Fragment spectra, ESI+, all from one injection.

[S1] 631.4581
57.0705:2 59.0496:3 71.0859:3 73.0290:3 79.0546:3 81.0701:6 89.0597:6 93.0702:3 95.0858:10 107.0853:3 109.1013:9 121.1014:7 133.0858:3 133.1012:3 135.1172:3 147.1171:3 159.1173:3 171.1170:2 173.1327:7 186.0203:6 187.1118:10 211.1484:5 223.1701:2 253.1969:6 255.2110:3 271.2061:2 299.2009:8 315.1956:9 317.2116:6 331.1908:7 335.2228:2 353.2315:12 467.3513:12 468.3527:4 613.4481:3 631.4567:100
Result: Neutral losses: H2O to 613.4481. Fragments with one fitting formula: 173.1327 C13H17+, 171.1170 C13H15+, 159.1173 C12H15+, 147.1171 C11H15+, 135.1172 C10H15+, 133.1012 C10H13+, 121.1014 C9H13+, 109.1013 C8H13+, 107.0853 C8H11+, 95.0858 C7H11+, 93.0702 C7H9+, 89.0597 C4H9O2+, 81.0701 C6H9+, 79.0546 C6H7+, 73.0290 C3H5O2+, 71.0859 C5H11+, 59.0496 C3H7O+, 57.0705 C4H9+. Commonly read as 89.0597 (polyethylene glycol unit), though other structures fit. Elutes at 5.6 min.

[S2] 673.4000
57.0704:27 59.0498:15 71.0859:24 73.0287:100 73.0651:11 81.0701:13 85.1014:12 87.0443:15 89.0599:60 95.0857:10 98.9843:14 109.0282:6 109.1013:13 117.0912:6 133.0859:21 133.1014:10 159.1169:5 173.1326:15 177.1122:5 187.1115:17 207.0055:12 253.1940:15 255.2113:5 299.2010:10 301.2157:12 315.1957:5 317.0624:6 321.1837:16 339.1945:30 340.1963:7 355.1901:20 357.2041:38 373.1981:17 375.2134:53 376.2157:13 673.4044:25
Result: Ranked ion formulas (unconfirmed): C35H63O8P2+, score 0.11. Fragments with one fitting formula: 173.1326 C13H17+, 159.1169 C12H15+, 133.1014 C10H13+, 109.1013 C8H13+, 95.0857 C7H11+, 89.0599 C4H9O2+, 87.0443 C4H7O2+, 85.1014 C6H13+, 81.0701 C6H9+, 73.0287 C3H5O2+, 71.0859 C5H11+, 59.0498 C3H7O+, 57.0704 C4H9+. Commonly read as 89.0599 (polyethylene glycol unit), though other structures fit. Elutes at 5.6 min.

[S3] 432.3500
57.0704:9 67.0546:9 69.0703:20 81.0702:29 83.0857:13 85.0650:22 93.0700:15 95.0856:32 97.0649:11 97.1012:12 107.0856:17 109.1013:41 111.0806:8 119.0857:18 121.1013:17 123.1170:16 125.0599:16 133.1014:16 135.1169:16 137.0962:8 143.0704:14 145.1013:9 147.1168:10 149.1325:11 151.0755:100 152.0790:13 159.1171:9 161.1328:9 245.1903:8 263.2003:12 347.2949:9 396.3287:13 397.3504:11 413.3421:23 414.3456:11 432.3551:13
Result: Ranked ion formulas (unconfirmed): C24H50NO3S+, score 0.31; C27H46NO3+, score 0.17. Neutral losses: 2 H2O to 396.3287. Fragments with one fitting formula: 161.1328 C12H17+, 159.1171 C12H15+, 149.1325 C11H17+, 147.1168 C11H15+, 145.1013 C11H13+, 135.1169 C10H15+, 133.1014 C10H13+, 123.1170 C9H15+, 121.1013 C9H13+, 119.0857 C9H11+, 109.1013 C8H13+, 107.0856 C8H11+, 97.1012 C7H13+, 95.0856 C7H11+, 93.0700 C7H9+, 83.0857 C6H11+, 81.0702 C6H9+, 69.0703 C5H9+, 67.0546 C5H7+, 57.0704 C4H9+. Elutes at 5.6 min.

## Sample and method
Sample origin: Rattus norvegicus
Instrument: Q Exactive
Material: feces
Title: ONR RatStudy
Tags: Sleep Deprivation
